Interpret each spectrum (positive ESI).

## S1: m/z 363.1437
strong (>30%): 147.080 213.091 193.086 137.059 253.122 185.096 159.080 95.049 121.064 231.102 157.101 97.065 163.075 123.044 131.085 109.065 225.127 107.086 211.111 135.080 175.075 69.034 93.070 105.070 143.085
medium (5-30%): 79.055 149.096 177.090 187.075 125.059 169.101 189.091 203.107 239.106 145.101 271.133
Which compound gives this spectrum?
By mass alone: 169.101 C13H13+, 157.101 C12H13+, 145.101 C11H13+, 143.085 C11H11+, 131.085 C10H11+, 123.044 C7H7O2+, 109.065 C7H9O+, 107.086 C8H11+, 105.070 C8H9+, 97.065 C6H9O+, 95.049 C6H7O+, 93.070 C7H9+, 79.055 C6H7+, 69.034 C4H5O+. Formula: undetermined. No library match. Eluted at 4.5 min.

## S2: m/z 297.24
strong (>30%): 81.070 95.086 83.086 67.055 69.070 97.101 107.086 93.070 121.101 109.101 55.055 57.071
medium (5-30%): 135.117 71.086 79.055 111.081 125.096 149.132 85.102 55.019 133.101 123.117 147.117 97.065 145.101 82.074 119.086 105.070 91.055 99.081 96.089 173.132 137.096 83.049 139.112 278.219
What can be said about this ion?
By mass alone: 97.101 C7H13+, 97.065 C6H9O+, 95.086 C7H11+, 93.070 C7H9+, 91.055 C7H7+, 85.102 C6H13+, 83.086 C6H11+, 83.049 C5H7O+, 81.070 C6H9+, 79.055 C6H7+, 71.086 C5H11+, 69.070 C5H9+, 67.055 C5H7+, 57.071 C4H9+, 55.055 C4H7+, 55.019 C3H3O+. Formula: undetermined. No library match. Eluted at 4.6 min.

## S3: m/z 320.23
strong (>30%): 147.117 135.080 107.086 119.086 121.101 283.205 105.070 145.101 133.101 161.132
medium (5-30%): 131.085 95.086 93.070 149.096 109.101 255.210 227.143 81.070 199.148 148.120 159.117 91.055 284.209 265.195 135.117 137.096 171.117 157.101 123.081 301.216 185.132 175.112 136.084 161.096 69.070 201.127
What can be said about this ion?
Ion formula probably C20H31O3+. The selected precursor is its M+1 isotope peak. (p = 0.89). Eluted at 4.6 min.

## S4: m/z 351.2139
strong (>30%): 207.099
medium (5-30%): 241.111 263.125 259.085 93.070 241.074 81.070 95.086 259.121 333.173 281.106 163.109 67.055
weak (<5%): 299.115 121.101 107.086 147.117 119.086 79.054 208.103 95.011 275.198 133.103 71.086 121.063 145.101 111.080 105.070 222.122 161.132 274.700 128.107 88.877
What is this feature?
By mass alone: 95.086 C7H11+, 93.070 C7H9+, 81.070 C6H9+, 67.055 C5H7+. Formula: undetermined. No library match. Eluted at 4.6 min.

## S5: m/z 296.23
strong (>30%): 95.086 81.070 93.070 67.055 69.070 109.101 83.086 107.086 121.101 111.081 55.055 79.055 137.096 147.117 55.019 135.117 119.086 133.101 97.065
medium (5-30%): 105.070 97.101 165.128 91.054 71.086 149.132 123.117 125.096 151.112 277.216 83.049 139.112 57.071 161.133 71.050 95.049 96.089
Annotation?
Ion formula probably C18H31O3+. The selected precursor is its M+1 isotope peak. (p = 0.89). Eluted at 4.6 min.

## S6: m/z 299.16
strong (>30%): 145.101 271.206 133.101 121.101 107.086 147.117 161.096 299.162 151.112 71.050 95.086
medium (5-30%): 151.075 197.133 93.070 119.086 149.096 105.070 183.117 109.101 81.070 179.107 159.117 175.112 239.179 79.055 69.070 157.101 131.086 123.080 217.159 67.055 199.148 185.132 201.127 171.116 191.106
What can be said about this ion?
By mass alone: 171.116 C13H15+, 159.117 C12H15+, 157.101 C12H13+, 151.112 C10H15O+, 149.096 C10H13O+, 147.117 C11H15+, 145.101 C11H13+, 133.101 C10H13+, 131.086 C10H11+, 121.101 C9H13+, 119.086 C9H11+, 109.101 C8H13+, 107.086 C8H11+, 105.070 C8H9+, 95.086 C7H11+, 93.070 C7H9+, 81.070 C6H9+, 79.055 C6H7+, 71.050 C4H7O+, 69.070 C5H9+, 67.055 C5H7+. Formula: undetermined. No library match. Eluted at 4.6 min.

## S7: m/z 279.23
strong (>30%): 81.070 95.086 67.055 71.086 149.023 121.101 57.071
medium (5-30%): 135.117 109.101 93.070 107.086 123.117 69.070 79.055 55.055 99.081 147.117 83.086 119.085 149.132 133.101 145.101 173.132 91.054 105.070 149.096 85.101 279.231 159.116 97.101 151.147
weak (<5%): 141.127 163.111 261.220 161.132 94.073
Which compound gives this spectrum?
By mass alone: 149.132 C11H17+, 147.117 C11H15+, 135.117 C10H15+, 133.101 C10H13+, 123.117 C9H15+, 121.101 C9H13+, 119.085 C9H11+, 105.070 C8H9+, 99.081 C6H11O+, 97.101 C7H13+, 85.101 C6H13+, 83.086 C6H11+, 79.055 C6H7+, 71.086 C5H11+, 69.070 C5H9+, 67.055 C5H7+, 57.071 C4H9+, 55.055 C4H7+. Formula: undetermined. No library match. Eluted at 4.7 min.

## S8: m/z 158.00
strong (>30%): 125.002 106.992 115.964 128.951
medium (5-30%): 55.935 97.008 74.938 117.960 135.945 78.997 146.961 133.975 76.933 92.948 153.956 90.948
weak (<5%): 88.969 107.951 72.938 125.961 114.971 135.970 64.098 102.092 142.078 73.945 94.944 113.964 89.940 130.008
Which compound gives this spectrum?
Reads as inorganic or metal-containing ion. (p = 0.80). Eluted at 4.7 min.

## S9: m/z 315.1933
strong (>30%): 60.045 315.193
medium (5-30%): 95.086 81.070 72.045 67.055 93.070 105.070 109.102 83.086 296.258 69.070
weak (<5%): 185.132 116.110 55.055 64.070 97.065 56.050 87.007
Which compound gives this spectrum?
By mass alone: 109.102 C8H13+, 105.070 C8H9+, 95.086 C7H11+, 93.070 C7H9+, 83.086 C6H11+, 81.070 C6H9+, 72.045 C3H6NO+, 69.070 C5H9+, 67.055 C5H7+, 60.045 C2H6NO+. Formula: undetermined. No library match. Eluted at 4.7 min.

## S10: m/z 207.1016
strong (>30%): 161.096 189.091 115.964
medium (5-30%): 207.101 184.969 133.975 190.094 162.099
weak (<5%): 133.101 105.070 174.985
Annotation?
Formula: undetermined. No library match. Eluted at 4.8 min.

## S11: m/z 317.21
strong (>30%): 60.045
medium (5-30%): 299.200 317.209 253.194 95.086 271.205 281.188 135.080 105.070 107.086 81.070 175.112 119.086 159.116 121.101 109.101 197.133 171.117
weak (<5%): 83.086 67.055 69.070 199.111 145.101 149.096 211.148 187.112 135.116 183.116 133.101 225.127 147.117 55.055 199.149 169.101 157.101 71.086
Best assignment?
By mass alone: 171.117 C13H15+, 159.116 C12H15+, 121.101 C9H13+, 119.086 C9H11+, 109.101 C8H13+, 107.086 C8H11+, 105.070 C8H9+, 95.086 C7H11+, 81.070 C6H9+, 60.045 C2H6NO+. Formula: undetermined. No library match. Eluted at 4.8 min.

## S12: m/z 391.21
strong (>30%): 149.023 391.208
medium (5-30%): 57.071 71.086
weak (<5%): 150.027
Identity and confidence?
By mass alone: 71.086 C5H11+, 57.071 C4H9+. Formula: undetermined. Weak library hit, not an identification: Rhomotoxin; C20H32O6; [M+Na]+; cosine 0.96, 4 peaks. Eluted at 4.8 min.

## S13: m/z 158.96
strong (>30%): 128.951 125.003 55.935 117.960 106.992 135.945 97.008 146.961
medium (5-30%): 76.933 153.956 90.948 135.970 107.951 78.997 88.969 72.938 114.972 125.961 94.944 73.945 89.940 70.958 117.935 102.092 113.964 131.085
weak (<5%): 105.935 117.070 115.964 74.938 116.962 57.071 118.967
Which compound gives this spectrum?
Probably not a sample metabolite as such: calcium adduct ion, CaC4H2NO2Na+. (p = 0.69). Eluted at 4.9 min.

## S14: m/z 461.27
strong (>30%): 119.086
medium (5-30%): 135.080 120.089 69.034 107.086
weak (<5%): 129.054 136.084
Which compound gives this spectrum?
By mass alone: 119.086 C9H11+, 107.086 C8H11+, 69.034 C4H5O+. Formula: undetermined. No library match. Eluted at 4.9 min.

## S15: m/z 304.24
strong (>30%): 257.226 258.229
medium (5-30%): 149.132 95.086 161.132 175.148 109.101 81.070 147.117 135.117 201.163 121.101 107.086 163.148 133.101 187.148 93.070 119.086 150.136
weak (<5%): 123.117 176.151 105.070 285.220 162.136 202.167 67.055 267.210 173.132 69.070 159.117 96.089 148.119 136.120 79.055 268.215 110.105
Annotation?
By mass alone: 163.148 C12H19+, 161.132 C12H17+, 149.132 C11H17+, 147.117 C11H15+, 135.117 C10H15+, 133.101 C10H13+, 121.101 C9H13+, 119.086 C9H11+, 109.101 C8H13+, 107.086 C8H11+, 95.086 C7H11+, 93.070 C7H9+, 81.070 C6H9+. Formula: undetermined. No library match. Eluted at 4.9 min.

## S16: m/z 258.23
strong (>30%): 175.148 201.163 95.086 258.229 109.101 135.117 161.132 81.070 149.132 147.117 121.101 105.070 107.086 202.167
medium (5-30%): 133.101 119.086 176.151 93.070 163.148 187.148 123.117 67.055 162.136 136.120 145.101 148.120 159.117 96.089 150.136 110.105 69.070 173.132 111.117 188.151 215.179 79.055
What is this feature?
Ion formula C19H29+; adduct and structure open. The selected precursor is its M+1 isotope peak. (p = 0.95). Eluted at 4.9 min.

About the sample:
Source: Euphorbiaceae
Mass spectrometer: Q-Exactive Plus
Preparation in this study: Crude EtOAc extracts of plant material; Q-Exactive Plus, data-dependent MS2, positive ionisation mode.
Sample: material: plant crude extract; method: Q-Exactive Plus, ddMS2, positive mode; setting: New Caledonia; extract: ethyl acetate
Project: New Caledonian Euphorbiaceae part1
Keywords: euphorbiaceae, new-caledonia
Accession: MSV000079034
